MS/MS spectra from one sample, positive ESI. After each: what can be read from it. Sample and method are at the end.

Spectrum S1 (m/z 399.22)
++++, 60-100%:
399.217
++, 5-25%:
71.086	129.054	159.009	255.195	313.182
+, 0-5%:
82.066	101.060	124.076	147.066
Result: By mass alone: 147.066 C6H11O4+, 129.054 C6H9O3+, 124.076 C7H10NO+, 101.060 C5H9O2+. Formula: undetermined. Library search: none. Eluted at 309 s.

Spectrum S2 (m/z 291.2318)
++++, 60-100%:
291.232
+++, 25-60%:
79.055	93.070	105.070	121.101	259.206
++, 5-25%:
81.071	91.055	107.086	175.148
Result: By mass alone: 121.101 C9H13+, 107.086 C8H11+, 105.070 C8H9+, 93.070 C7H9+, 91.055 C7H7+. Possible markers: 91.055 (benzyl or tropylium). Formula: undetermined. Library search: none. Eluted at 270 s.

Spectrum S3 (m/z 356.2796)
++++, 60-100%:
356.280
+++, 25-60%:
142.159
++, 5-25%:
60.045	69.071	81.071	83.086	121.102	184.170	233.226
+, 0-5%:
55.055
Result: By mass alone: 142.159 C9H20N+, 121.102 C9H13+. Formula: undetermined. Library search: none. Eluted at 262 s.

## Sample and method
Source: Cladosporium cladosporioides
MS platform: Q Exactive Plus
Preparation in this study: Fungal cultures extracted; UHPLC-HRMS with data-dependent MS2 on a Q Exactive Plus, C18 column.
Method: UHPLC-HRMS ddMS2 C18 Q Exactive Plus
Title: environmental fungi dataset 01
